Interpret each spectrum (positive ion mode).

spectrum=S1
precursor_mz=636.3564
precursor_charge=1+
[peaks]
618.3584:9
575.3056:9 "C27H44N4NaO8+ loss of C2H7NO"
574.3318:16
562.3318:11
537.3298:8 "C27H45N4O7+ loss of C2H6NNaO2"
524.2925:47
523.2894:100
510.2570:8
506.2808:11
505.2772:16
493.2625:9
488.3518:11
479.2665:12
477.2781:16
461.2485:26
427.2309:13
426.2256:9
424.2218:80
406.2174:25
405.2188:8
362.1888:12
350.1936:8
341.2170:11
340.2046:9
319.1875:9
314.1492:9
241.0569:14
123.0642:10
C29H51N5NaO9+; most likely C29H51N5O9 as [M+Na]+. No structure assigned. Another ion of the same compound would help confirm this. (p = 0.74). RT 122 s.

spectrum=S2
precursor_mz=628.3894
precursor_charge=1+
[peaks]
628.3882:100 "C30H54N5O9+ (precursor)"
612.3893:7
611.3766:14
610.3787:36 "C30H52N5O8+ loss of H2O"
600.3937:5 "C29H54N5O8+ loss of CO"
592.3460:4
529.3171:6 "C25H45N4O8+ loss of C5H9NO"
511.3113:17 "C25H43N4O7+ loss of C5H11NO2"
494.3159:5
493.3018:4 "C25H41N4O6+ loss of C5H13NO3"
454.3142:8
419.2451:7
412.2464:6 "C20H34N3O6+"
405.2534:8
394.2287:7
392.2180:10 "C20H30N3O5+"
391.2215:13 "C21H31N2O5+"
377.2183:4
374.2079:5
332.2166:9 "C15H30N3O5+"
325.2173:4 "C22H29O2+"
325.2050:6 "C12H29N4O6+"
312.1928:4
304.1815:8 "C20H22N3+"
270.1400:6 "C7H20N5O6+"
238.1787:8 "C14H24NO2+"
86.0987:6
72.0783:7
Best ion formula, uncertain: C30H54N5O9+. (p = 0.58). RT 128 s.
Chance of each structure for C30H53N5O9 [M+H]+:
0.38 Stephensiolide C, CCCCCCCCCC(=O)NC1C(=O)NC(CO)C(=O)NC(CO)C(=O)NC(C(C)C)C(=O)NC(C(C)C)C(=O)OC1C
0.62 not listed

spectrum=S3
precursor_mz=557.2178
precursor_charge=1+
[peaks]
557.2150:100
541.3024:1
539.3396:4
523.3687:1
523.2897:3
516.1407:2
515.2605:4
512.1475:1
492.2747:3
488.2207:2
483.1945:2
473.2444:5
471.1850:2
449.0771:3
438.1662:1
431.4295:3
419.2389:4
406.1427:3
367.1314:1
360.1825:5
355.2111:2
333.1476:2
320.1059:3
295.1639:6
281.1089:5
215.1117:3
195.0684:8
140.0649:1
The ion is C24H38NaO13+. A better scan would help confirm this. RT 110 s.

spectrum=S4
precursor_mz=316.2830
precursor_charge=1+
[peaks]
316.2837:47 "C18H38NO3+ (precursor)"
274.2719:3
257.2621:21
256.2649:43 "C16H34NO+ loss of C2H4O2"
256.0984:4
230.2482:9 "C14H32NO+ loss of C4H6O2"
148.0914:4
102.0971:3
97.1048:3
88.0765:7 "C4H10NO+"
88.0455:18
87.0438:100 "C4H7O2+"
57.0690:8 "C4H9+"
Tentatively 2-[dodecyl(2-hydroxyethyl)amino]ethyl acetate, CCCCCCCCCCCCN(CCO)CCOC(C)=O or a related isomer (C18H37NO3, [M+H]+). (p = 0.56). RT 127 s.
Chance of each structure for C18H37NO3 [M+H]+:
0.56 2-[dodecyl(2-hydroxyethyl)amino]ethyl acetate, CCCCCCCCCCCCN(CCO)CCOC(C)=O
0.44 not listed

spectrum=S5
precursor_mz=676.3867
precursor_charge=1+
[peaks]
676.3875:100 "C32H55N5NaO9+ (precursor)"
659.3826:5
632.3699:3
614.3458:5 "C30H49N5NaO7+ loss of C2H6O2"
579.3443:5
579.3121:5
578.3199:12
577.3220:50
564.3140:10
563.2992:13
559.3229:5
545.2863:6
531.3074:8
516.2971:4
479.2536:13
478.2812:6
478.2509:4
451.2184:4
450.2319:5
441.1759:4
434.2272:3
432.2475:6
423.2056:4
416.2022:4
391.2166:4
386.2175:3
138.0122:6
60.0422:3
Best ion formula, uncertain: C32H55N5NaO9+. Another ion of the same compound would help confirm this. (p = 0.71). RT 134 s.

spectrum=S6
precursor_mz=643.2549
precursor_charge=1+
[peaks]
643.2604:16 "C28H44NaO15+ (precursor)"
627.2994:5
540.1953:4
539.2111:12
473.1980:6
472.1806:7
471.1931:6
471.1761:6
454.1707:6
453.1749:15
385.1443:31
368.1335:12
367.1331:59 "C16H24NaO8+"
364.1702:4
350.1616:4
342.1174:6
335.2088:6
299.1075:40
283.1028:4 "C10H19O9+"
282.1032:13
281.1013:100
236.1585:5
231.1152:8
213.0719:45 "C8H14NaO5+"
196.0612:6
195.0644:24 "C10H11O4+"
140.0703:5
127.0348:7 "C4H8NaO3+"
[M+Na]+ of C28H44O15, probably CC(O)CC(=O)OC(C)CC(=O)OC(C)CC(=O)OC(C)CC(=O)OC(C)CC(=O)OC(C)CC(=O)OC(C)CC(=O)O. Class: Carboxylic acids and derivatives. (p = 0.78). RT 116 s.
Chance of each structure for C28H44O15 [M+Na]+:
0.78 CC(O)CC(=O)OC(C)CC(=O)OC(C)CC(=O)OC(C)CC(=O)OC(C)CC(=O)OC(C)CC(=O)OC(C)CC(=O)O
0.22 not listed

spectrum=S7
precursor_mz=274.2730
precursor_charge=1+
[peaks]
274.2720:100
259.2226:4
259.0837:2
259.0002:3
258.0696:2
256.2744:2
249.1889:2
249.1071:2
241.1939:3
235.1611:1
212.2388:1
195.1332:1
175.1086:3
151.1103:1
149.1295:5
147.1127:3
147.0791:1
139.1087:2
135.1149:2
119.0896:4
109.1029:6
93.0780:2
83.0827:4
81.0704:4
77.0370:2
The ion is C16H36NO2+. A better scan would help confirm this. RT 118 s.

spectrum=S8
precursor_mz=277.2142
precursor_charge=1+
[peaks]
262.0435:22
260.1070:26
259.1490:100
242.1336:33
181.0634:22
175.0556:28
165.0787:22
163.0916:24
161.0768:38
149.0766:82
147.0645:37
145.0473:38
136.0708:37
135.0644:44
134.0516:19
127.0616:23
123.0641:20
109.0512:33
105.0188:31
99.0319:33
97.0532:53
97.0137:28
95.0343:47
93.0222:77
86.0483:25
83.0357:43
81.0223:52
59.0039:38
The ion is C18H29O2+. A better scan would help confirm this. Some main peaks are unassigned, so the spectrum may be mixed. RT 102 s.

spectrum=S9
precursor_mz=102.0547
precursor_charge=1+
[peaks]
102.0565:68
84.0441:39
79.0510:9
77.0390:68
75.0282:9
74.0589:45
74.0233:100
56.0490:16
Precursor loses H2O to 84.0441, CO to 74.0589, C2H4 to 74.0233, CH2O2 to 56.0490. Low-mass fragments fit 74.0589 C3H8NO+, 74.0233 C2H4NO2+, 56.0490 C3H6N+. RT 106 s.

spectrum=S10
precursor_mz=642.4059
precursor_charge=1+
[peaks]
394.2347:11 "C20H32N3O5+"
376.2158:8 "C15H30N5O6+"
348.2304:6
325.2112:7 "C17H29N2O4+"
308.2029:8
307.1978:22
298.2125:6
297.2198:16 "C21H29O+"
256.1900:6 "C14H26NO3+"
256.1309:14
239.1853:9 "C12H23N4O+"
238.1779:41
238.1293:6
231.1726:9 "C16H23O+"
228.1924:8
210.1838:20 "C13H24NO+"
187.1077:13 "C8H15N2O3+"
159.1106:20
157.0572:11
153.0632:10
152.1106:8
140.1415:9 "C9H18N+"
132.0999:9
129.0646:7 "C5H9N2O2+"
86.0957:21 "C5H12N+"
84.0421:6
72.0809:100 "C4H10N+"
60.0439:23 "C2H6NO+"
Best ion formula, uncertain: C31H56N5O9+. (p = 0.73). RT 133 s.

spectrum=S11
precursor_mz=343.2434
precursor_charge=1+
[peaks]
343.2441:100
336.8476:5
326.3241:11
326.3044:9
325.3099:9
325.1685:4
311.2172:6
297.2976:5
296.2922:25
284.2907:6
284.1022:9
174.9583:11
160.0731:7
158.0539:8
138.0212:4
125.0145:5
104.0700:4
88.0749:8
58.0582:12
The ion is C17H36NaO5+. Another ion of the same compound would help confirm this. RT 136 s.

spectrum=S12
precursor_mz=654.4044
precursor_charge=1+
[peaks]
392.3228:16
351.2201:14
333.2158:25 "C19H29N2O3+"
324.2350:17
323.2227:16
305.1814:21 "C12H25N4O5+"
282.2051:16 "C16H28NO3+"
282.1720:11
264.1954:42 "C16H26NO2+"
261.1588:17 "C15H21N2O2+"
254.2075:11
245.1832:11
236.1578:10 "C9H22N3O4+"
217.1492:18
194.0889:14
176.0665:14 "C5H10N3O4+"
163.1531:14
159.1081:12
147.0707:28
129.0683:12 "C10H9+"
101.0686:11
95.0075:10
86.0958:30 "C5H12N+"
81.0690:12 "C6H9+"
74.0579:12
72.0817:100 "C4H10N+"
70.0273:14
60.0427:13
Best ion formula, uncertain: C32H56N5O9+. A better scan would help confirm this. (p = 0.73). RT 135 s.
Chance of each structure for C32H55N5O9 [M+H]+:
0.24 Stephensiolide E, CCCCCCC=CCCCC(=O)NC1C(=O)NC(CO)C(=O)NC(CO)C(=O)NC(C(C)C)C(=O)NC(C(C)C)C(=O)OC1C
0.76 not listed

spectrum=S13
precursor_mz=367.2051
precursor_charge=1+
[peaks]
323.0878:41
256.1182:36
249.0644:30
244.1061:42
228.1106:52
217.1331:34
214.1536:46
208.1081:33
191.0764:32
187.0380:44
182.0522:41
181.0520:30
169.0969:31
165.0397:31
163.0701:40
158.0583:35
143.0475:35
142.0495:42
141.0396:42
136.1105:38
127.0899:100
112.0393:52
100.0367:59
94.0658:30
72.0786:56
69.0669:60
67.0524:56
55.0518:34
Low-mass fragments fit 142.0495 C6H8NO3+, 112.0393 C5H6NO2+, 94.0658 C6H8N+. RT 103 s.

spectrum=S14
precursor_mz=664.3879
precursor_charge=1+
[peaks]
664.3917:100 "C31H55N5NaO9+ (precursor)"
647.3818:2
646.3791:5 "C31H53N5NaO8+ loss of H2O"
620.3620:4
603.3645:2
602.3530:4
565.3246:4
553.3142:3
552.3116:24
551.3072:67
550.3170:2
534.3020:2
533.2923:5
507.2807:2
505.2983:4
489.2646:5
454.2454:2
453.2380:12
452.2363:37
435.2234:2
434.2224:6
427.2108:2
422.2235:2
406.2295:3
365.2025:2
340.1797:5
340.1070:2
227.0993:2
Best ion formula, uncertain: C31H55N5NaO9+. Another ion of the same compound would help confirm this. (p = 0.77). RT 132 s.

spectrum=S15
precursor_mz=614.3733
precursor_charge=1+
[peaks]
578.3529:14 "C29H48N5O7+ loss of 2 H2O"
501.3252:17 "C24H45N4O7+ loss of C5H7NO2"
484.2956:16
483.2929:37
466.2928:27
465.3006:37 "C23H45O9+ loss of C6H7N5"
455.3161:13 "C22H47O9+ loss of C7H5N5"
406.2714:15
405.2500:100
385.2391:13 "C17H37O9+"
382.2921:18
367.2792:19 "C17H39N2O6+"
367.2133:17 "C20H31O6+"
366.2201:36 "C15H32N3O7+"
353.2089:22 "C18H29N2O5+"
349.2078:18
348.2076:56
302.1924:14
297.2048:17
293.1735:17
274.1608:29 "C20H20N+"
270.1636:13 "C9H24N3O6+"
256.1496:82 "C8H22N3O6+"
231.1933:64
210.1698:62 "C10H20N5+"
72.0984:43
60.0606:46
59.0644:29
C29H52N5O9+; most likely C29H51N5O9 as [M+H]+. No structure assigned. A better scan would help confirm this. (p = 0.78). RT 122 s.
Chance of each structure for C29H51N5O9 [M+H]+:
0.11 Stephensiolide B, CCCCCCCC(=O)NC1C(=O)NC(CO)C(=O)NC(CO)C(=O)NC(C(C)C)C(=O)NC(C(C)CC)C(=O)OC1C
0.89 not listed

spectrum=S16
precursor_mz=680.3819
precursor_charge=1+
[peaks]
680.3773:60 "C31H55N5NaO10+ (precursor)"
662.3618:19
568.2977:12
567.2999:44
553.2582:36
552.2598:100 "C23H39N5NaO9+ loss of C8H16O"
510.2425:13
508.2430:19
490.2282:17 "C21H33N5NaO7+ loss of C10H22O3"
490.1603:14
450.2340:24
440.1844:13 "C19H31NNaO9+"
439.1767:38
434.2230:11
420.2420:13
393.1804:16 "C14H30N2NaO9+"
393.1599:13
340.1817:10
340.1102:11
331.1951:13
314.1225:10
278.1808:18
262.1777:12
235.0762:13
231.0562:12
197.0865:16 "C4H13N4O5+"
153.0630:19 "C5H10N2NaO2+"
86.0951:23 "C5H12N+"
Best ion formula, uncertain: C31H55N5NaO10+. A better scan would help confirm this. (p = 0.71). RT 121 s.

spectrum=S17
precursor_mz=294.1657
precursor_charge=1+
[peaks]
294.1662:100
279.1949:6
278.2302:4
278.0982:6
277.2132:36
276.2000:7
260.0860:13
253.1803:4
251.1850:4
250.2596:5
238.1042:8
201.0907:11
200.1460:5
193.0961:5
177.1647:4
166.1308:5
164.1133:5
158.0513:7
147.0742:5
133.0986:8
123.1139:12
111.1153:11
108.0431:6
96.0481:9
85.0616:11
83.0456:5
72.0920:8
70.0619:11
Precursor loses C4H8 to 238.1042. Low-mass fragments fit 111.1153 C8H15+. RT 108 s.

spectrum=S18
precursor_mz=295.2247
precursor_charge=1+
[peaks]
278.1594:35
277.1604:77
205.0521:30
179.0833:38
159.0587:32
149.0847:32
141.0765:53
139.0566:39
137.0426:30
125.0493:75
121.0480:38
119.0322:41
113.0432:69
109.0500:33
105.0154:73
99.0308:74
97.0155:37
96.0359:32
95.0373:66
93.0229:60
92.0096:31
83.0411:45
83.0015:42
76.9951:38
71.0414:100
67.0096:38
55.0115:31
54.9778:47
The ion is C18H31O3+. A better scan would help confirm this. Some main peaks are unassigned, so the spectrum may be mixed. RT 113 s.

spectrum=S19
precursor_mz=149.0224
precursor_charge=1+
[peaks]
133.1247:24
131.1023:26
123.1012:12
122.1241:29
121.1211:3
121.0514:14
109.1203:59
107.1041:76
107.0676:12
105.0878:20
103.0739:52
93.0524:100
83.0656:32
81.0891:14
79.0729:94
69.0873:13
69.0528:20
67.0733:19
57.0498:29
Best ion formula, uncertain: C8H5O3+. A better scan would help confirm this. RT 123 s.

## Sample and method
Sample origin: Antarctic bacteria
MS platform: Agilent QTOF
Study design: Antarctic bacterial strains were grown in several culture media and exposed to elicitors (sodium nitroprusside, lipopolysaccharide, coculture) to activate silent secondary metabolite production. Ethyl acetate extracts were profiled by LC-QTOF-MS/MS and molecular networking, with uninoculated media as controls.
This injection: medium: YEME; treatment: sodium nitroprusside (SNP)
Dataset: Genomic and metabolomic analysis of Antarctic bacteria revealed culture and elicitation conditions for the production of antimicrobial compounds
